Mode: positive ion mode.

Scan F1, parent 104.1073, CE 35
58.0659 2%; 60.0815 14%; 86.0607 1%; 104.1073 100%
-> Mass differences fit C2H6O to 58.0659. Fragments: 60.0815 C3H10N+, 58.0659 C3H8N+. Tentatively Choline, C[N+](C)(C)CCO or a related isomer (C5H14NO, [M]+). Class: Organonitrogen compounds. Retention time: 17.3 min.
Structure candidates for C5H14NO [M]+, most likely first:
  Choline, C[N+](C)(C)CCO (47%)
  not listed (53%)

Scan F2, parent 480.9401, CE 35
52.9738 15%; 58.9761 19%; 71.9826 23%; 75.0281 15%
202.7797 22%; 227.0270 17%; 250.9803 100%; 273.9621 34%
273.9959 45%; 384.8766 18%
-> Likely inorganic or metal-containing ion. Retention time: 17.4 min.

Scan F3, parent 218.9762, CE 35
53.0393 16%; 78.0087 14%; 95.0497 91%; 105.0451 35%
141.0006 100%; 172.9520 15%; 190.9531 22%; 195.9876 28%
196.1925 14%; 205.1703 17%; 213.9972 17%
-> Unknown. Retention time: 17.4 min.

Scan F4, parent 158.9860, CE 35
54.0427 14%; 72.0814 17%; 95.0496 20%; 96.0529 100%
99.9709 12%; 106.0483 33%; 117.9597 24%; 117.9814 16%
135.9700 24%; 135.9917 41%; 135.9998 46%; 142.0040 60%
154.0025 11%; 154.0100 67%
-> No annotation. Retention time: 18.0 min.

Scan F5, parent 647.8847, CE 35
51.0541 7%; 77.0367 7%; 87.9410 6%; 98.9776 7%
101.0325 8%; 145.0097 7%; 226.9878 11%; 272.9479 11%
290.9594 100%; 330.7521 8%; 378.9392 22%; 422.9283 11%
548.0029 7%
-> Likely inorganic or metal-containing ion. Retention time: 18.7 min.

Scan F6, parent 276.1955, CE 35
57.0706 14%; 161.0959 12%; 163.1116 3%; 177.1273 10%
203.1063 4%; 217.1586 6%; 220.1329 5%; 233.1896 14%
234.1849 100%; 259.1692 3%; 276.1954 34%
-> Mass differences fit C2H2O to 234.1849, HNCO to 233.1896. Fragments: 161.0959 C11H13O+, 57.0706 C4H9+. The ion is C17H26NO2+. Retention time: 18.9 min.

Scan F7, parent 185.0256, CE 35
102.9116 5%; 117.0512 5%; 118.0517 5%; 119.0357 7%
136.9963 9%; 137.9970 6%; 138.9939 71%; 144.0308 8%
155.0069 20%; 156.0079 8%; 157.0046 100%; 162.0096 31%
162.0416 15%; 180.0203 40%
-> Not annotated. Retention time: 18.9 min.

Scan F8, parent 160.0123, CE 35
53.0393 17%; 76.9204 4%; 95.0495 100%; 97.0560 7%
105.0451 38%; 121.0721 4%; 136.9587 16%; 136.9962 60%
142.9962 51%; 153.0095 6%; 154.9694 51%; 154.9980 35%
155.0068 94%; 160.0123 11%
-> Unassigned. The spectrum may be mixed. Retention time: 18.9 min.

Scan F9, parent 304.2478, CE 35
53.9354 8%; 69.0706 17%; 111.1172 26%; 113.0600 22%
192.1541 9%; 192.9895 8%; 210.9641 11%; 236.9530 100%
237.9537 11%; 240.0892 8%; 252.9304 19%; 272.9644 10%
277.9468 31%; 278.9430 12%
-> By mass alone: 111.1172 C8H15+, 69.0706 C5H9+. The spectrum may be mixed. Retention time: 20.0 min.

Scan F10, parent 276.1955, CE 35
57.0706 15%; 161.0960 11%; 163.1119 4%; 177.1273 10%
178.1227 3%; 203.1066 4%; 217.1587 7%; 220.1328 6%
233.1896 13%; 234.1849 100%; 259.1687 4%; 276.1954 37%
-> Mass differences fit C2H2O to 234.1849, HNCO to 233.1896. Fragment formulas: 161.0960 C11H13O+, 57.0706 C4H9+. The ion is C17H26NO2+. Retention time: 20.2 min.

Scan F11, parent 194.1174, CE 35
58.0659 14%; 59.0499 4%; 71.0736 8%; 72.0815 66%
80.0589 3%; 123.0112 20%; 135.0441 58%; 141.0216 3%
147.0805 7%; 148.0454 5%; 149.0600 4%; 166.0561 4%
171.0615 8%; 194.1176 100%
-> Mass differences fit C3H9N to 135.0441. Main product ions: 135.0441 C8H7O2+, 72.0815 C4H10N+. Ion C11H16NO2+, likely [M+H]+ of C11H15NO2; structure open. Retention time: 20.7 min.

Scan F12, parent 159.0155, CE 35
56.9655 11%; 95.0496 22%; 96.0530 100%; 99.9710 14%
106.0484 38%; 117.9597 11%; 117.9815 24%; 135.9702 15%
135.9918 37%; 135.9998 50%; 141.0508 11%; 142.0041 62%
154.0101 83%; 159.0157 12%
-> Unassigned. The spectrum may be mixed. Retention time: 20.9 min.

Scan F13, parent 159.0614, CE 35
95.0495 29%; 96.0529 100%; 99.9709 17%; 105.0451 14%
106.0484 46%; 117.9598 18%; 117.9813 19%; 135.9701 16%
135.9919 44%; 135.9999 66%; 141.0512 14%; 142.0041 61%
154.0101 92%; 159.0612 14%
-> Reads as magnesium adduct ion (MgC4H11N2O3+). The spectrum may be mixed. Retention time: 21.0 min.

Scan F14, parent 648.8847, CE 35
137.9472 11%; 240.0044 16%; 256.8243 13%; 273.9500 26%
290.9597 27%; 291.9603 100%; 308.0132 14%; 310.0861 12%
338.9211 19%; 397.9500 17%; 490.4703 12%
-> Likely inorganic or metal-containing ion. Retention time: 21.0 min.

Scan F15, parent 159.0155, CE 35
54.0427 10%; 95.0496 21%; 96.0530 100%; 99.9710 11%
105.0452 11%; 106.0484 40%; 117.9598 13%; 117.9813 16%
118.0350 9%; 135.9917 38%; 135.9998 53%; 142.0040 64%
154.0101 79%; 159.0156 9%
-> No annotation. The spectrum may be mixed. Retention time: 22.0 min.

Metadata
Acquired on: Q Exactive
Study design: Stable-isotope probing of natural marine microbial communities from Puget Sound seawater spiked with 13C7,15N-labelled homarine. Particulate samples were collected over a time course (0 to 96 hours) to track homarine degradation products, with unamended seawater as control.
Method: HILIC positive mode DDA
Run type: standard
Material: standard mix of compounds in water
Sample metadata: sample source: Standards; chromatography: HILIC; SeQuant ZIC- pHILIC (150 x 2.1mm,5um)
Dataset: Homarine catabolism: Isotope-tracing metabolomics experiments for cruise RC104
